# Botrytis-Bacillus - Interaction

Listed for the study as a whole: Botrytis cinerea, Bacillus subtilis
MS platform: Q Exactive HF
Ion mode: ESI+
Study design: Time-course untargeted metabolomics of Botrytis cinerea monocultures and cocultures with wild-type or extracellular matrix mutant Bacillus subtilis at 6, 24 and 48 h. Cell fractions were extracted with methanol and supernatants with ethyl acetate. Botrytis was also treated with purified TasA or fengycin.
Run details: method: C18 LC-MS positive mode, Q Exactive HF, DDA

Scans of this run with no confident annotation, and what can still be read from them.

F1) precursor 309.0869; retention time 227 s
263.0817  100 (C16H11N2O2+ (loss of CH2O2))
309.0878  52 (C17H13N2O4+ (precursor))
218.7737  41
281.0930  33 (C16H13N2O3+ (loss of CO))
273.1820  7
303.3167  7
291.0750  6
249.1042  6
257.7275  5
221.1063  5
304.7629  5
206.0838  5
95.0857  5
57.0338  5 (C3H5O+)
-> Ion C17H13N2O4+, likely [M+H]+ of C17H12N2O4; structure open. This scan alone may not settle the call. Confidence 0.83.
Chance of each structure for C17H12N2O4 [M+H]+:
  Flazin, O=C(O)c1cc2c([nH]c3ccccc32)c(-c2ccc(CO)o2)n1, p=38%
  not listed, p=62%

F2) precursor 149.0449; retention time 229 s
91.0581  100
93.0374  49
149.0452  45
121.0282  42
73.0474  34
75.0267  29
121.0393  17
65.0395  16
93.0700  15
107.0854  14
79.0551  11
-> Tentative composition C5H9O5+. This scan alone may not settle the call. Much of the strong signal is not assigned to this ion.

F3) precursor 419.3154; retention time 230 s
71.0862  100 (C5H11+)
149.0234  81 (C8H5O3+)
57.0706  52 (C4H9+)
85.1017  44 (C6H13+)
219.7705  18
86.0969  7
74.0971  5
303.3201  5
380.2648  3
-> Ion C26H43O4+, likely [M+H]+ of C26H42O4; structure open. Confidence 0.97.
Chance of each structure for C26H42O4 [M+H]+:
  Diisononyl phthalate, CC(C)CCCCCCOC(=O)c1ccccc1C(=O)OCCCCCCC(C)C, p=30%
  Bis(3,5,5-trimethylhexyl) phthalate, CC(CCOC(=O)c1ccccc1C(=O)OCCC(C)CC(C)(C)C)CC(C)(C)C, p=5%
  bis(2,4-dimethylheptyl) benzene-1,2-dicarboxylate, CCCC(C)CC(C)COC(=O)c1ccccc1C(=O)OCC(C)CC(C)CCC, p=3%
  not listed, p=62%

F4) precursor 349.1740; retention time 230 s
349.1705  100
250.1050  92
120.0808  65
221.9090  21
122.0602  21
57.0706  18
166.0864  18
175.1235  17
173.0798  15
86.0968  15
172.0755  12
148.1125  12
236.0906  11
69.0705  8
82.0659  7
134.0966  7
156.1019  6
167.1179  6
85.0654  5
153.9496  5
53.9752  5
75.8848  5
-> Low-mass fragments fit 167.1179 C9H15N2O+, 156.1019 C8H14NO2+, 148.1125 C10H14N+, 134.0966 C9H12N+, 122.0602 C7H8NO+, 120.0808 C8H10N+, 86.0968 C5H12N+, 85.0654 C5H9O+, 69.0705 C5H9+. Often a marker: 120.0808 (phenylalanine immonium), 86.0968 (leucine or isoleucine immonium); isomers are possible. Formula: undetermined. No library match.

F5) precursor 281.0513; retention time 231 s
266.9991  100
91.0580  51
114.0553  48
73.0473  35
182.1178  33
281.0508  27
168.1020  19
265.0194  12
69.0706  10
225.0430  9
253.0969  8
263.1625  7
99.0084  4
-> Likely siloxane background ion. Confidence 0.95.

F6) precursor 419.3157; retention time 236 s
71.0862  100 (C5H11+)
149.0233  84 (C8H5O3+)
85.1018  52 (C6H13+)
57.0706  48 (C4H9+)
182.0800  6
50.8979  3
168.0406  3
-> Ion C26H43O4+, likely [M+H]+ of C26H42O4; structure open. Confidence 0.98.
Chance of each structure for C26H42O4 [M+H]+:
  Diisononyl phthalate, CC(C)CCCCCCOC(=O)c1ccccc1C(=O)OCCCCCCC(C)C, p=30%
  Bis(3,5,5-trimethylhexyl) phthalate, CC(CCOC(=O)c1ccccc1C(=O)OCCC(C)CC(C)(C)C)CC(C)(C)C, p=5%
  bis(2,4-dimethylheptyl) benzene-1,2-dicarboxylate, CCCC(C)CC(C)COC(=O)c1ccccc1C(=O)OCC(C)CC(C)CCC, p=3%
  not listed, p=62%

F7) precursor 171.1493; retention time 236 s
89.0714  100 (C3H9N2O+ (loss of C6H10))
72.0450  100 (C3H6NO+ (loss of C6H13N))
171.1493  83 (C9H19N2O+ (precursor))
83.0861  28 (C6H11+ (loss of C3H8N2O))
55.0550  15 (C4H7+)
100.1125  12 (C6H14N+ (loss of C3H5NO))
125.0961  7 (C8H13O+ (loss of CH6N2))
148.9769  4
69.0705  3
147.0751  2
107.0862  2
93.0582  2
-> Ion C9H19N2O+, likely [M+H]+ of C9H18N2O; structure open. Confidence 0.90.
Chance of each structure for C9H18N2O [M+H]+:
  3-Cyclohexyl-1,1-dimethylurea, CN(C)C(=O)NC1CCCCC1, p=28%
  not listed, p=72%

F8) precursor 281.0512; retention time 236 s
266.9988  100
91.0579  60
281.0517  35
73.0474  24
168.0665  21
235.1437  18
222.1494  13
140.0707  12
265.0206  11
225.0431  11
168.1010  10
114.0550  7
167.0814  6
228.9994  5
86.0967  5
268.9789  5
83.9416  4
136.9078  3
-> Likely siloxane background ion. Confidence 0.95.

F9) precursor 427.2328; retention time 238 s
181.0860  100 (C10H13O3+)
109.0651  97 (C7H9O+)
123.0805  75 (C8H11O+)
111.0808  34 (C7H11O+)
195.1015  32 (C11H15O3+)
97.0652  29 (C6H9O+)
251.1275  29 (C14H19O4+)
135.0807  24 (C9H11O+)
177.0912  23 (C11H13O2+)
163.1119  23 (C11H15O+)
125.0966  22 (C8H13O+)
95.0859  22 (C7H11+)
141.0911  19 (C8H13O2+)
107.0858  19 (C8H11+)
153.0916  18 (C9H13O2+)
209.1174  16 (C12H17O3+)
205.1223  15 (C13H17O2+)
109.1018  15 (C8H13+)
137.0963  15 (C9H13O+)
167.1068  14 (C10H15O2+)
125.0599  12 (C7H9O2+)
81.0705  11 (C6H9+)
121.1017  11 (C9H13+)
85.0290  11 (C4H5O2+)
149.0964  10 (C10H13O+)
120.0809  7
191.1078  7 (C12H15O2+)
135.1168  7 (C10H15+)
-> Ion C22H35O8+, likely [M+H]+ of C22H34O8; structure open. This scan alone may not settle the call. Confidence 0.82.
Chance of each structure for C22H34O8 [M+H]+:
  Botcinin A, CCCCC(O)C=CC(=O)OC1C(C)OC2(C)C(OC(C)=O)C(C)C(=O)OC2C1C, p=23%
  not listed, p=77%

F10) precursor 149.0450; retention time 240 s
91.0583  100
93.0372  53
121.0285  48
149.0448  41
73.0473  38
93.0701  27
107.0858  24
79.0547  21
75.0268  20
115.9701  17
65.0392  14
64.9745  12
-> Low-mass fragments fit 79.0547 C6H7+. Formula: undetermined. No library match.

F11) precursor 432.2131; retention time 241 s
244.0968  100 (C14H14NO3+)
216.1019  88 (C13H14NO2+)
329.1862  10 (C19H25N2O3+)
86.0969  10 (C5H12N+)
222.7538  6
131.0497  3
198.0919  2
188.1071  2
120.0811  2
216.1225  2
74.0970  2
392.8474  2
306.3750  2
351.3529  1
357.7829  1
57.0024  1
244.1196  1
318.7580  1
-> Tentative composition C22H30N3O6+. Confidence 0.65.

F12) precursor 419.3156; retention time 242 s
71.0862  100 (C5H11+)
149.0234  81 (C8H5O3+)
57.0706  44 (C4H9+)
85.1017  44 (C6H13+)
158.0601  13
159.0638  10
185.8834  4
121.8477  4
300.1210  3
77.9671  3
-> Ion C26H43O4+, likely [M+H]+ of C26H42O4; structure open. Confidence 0.97.
Chance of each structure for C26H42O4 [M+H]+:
  Diisononyl phthalate, CC(C)CCCCCCOC(=O)c1ccccc1C(=O)OCCCCCCC(C)C, p=30%
  Bis(3,5,5-trimethylhexyl) phthalate, CC(CCOC(=O)c1ccccc1C(=O)OCCC(C)CC(C)(C)C)CC(C)(C)C, p=5%
  bis(2,4-dimethylheptyl) benzene-1,2-dicarboxylate, CCCC(C)CC(C)COC(=O)c1ccccc1C(=O)OCC(C)CC(C)CCC, p=3%
  not listed, p=62%

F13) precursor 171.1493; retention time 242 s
89.0714  100 (C3H9N2O+ (loss of C6H10))
171.1492  82 (C9H19N2O+ (precursor))
72.0450  81 (C3H6NO+ (loss of C6H13N))
83.0861  36 (C6H11+ (loss of C3H8N2O))
125.0963  26 (C8H13O+ (loss of CH6N2))
55.0550  12 (C4H7+)
100.1123  11 (C6H14N+ (loss of C3H5NO))
107.0860  9 (C8H11+ (loss of CH8N2O))
111.0805  8 (C7H11O+ (loss of C2H8N2))
69.0704  5 (C5H9+)
153.0908  3
97.0651  2
93.0706  2
143.0850  2
148.9771  2
160.9513  2
151.0671  2
97.1011  2
130.9334  2
-> Ion C9H19N2O+, likely [M+H]+ of C9H18N2O; structure open. Confidence 0.90.
Chance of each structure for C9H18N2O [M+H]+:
  3-Cyclohexyl-1,1-dimethylurea, CN(C)C(=O)NC1CCCCC1, p=48%
  not listed, p=52%

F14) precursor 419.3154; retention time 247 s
71.0861  100 (C5H11+)
149.0233  99 (C8H5O3+)
85.1017  56 (C6H13+)
57.0706  49 (C4H9+)
158.0596  18
210.0915  12
159.0636  12
182.0971  6
303.3368  5
414.2600  4
368.9232  4
303.3000  4
71.9334  3
-> Ion C26H43O4+, likely [M+H]+ of C26H42O4; structure open. Confidence 0.96.
Chance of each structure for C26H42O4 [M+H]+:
  Diisononyl phthalate, CC(C)CCCCCCOC(=O)c1ccccc1C(=O)OCCCCCCC(C)C, p=30%
  Bis(3,5,5-trimethylhexyl) phthalate, CC(CCOC(=O)c1ccccc1C(=O)OCCC(C)CC(C)(C)C)CC(C)(C)C, p=5%
  bis(2,4-dimethylheptyl) benzene-1,2-dicarboxylate, CCCC(C)CC(C)COC(=O)c1ccccc1C(=O)OCC(C)CC(C)CCC, p=3%
  not listed, p=62%

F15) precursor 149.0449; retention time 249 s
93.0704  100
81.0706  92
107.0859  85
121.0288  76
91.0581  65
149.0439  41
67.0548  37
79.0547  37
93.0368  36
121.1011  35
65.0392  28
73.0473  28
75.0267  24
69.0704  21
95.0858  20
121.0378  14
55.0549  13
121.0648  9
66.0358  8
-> Low-mass fragments fit 79.0547 C6H7+. Formula: undetermined. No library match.

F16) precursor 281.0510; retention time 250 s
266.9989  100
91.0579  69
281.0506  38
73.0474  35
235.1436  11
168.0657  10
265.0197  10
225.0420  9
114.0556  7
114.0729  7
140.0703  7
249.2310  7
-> Likely siloxane background ion. Confidence 0.95.

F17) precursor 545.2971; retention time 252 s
70.0658  100 (C4H8N+)
263.1390  46 (C14H19N2O3+)
72.0813  25 (C4H10N+)
86.0971  6 (C5H12N+)
303.3422  5
166.0851  4
260.1388  4
130.0649  4
117.0338  4
161.9641  3
449.0727  3
-> Ion C28H41N4O7+, likely [M+H]+ of C28H40N4O7; structure open. Confidence 0.85.

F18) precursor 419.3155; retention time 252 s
71.0862  100 (C5H11+)
149.0233  93 (C8H5O3+)
57.0706  49 (C4H9+)
85.1016  48 (C6H13+)
226.0853  15
198.0912  9
291.2536  4 (C16H35O4+)
212.2610  4
266.1309  4
74.0964  4
66.0081  4
56.0350  3
-> Ion C26H43O4+, likely [M+H]+ of C26H42O4; structure open. Class: Benzene and substituted derivatives. Confidence 0.97.
Chance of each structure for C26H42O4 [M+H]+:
  Diisononyl phthalate, CC(C)CCCCCCOC(=O)c1ccccc1C(=O)OCCCCCCC(C)C, p=30%
  Bis(3,5,5-trimethylhexyl) phthalate, CC(CCOC(=O)c1ccccc1C(=O)OCCC(C)CC(C)(C)C)CC(C)(C)C, p=5%
  bis(2,4-dimethylheptyl) benzene-1,2-dicarboxylate, CCCC(C)CC(C)COC(=O)c1ccccc1C(=O)OCC(C)CC(C)CCC, p=3%
  not listed, p=62%

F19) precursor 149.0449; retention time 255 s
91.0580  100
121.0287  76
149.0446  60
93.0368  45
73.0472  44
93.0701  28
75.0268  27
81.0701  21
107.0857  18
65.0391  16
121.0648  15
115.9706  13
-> Formula: undetermined. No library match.
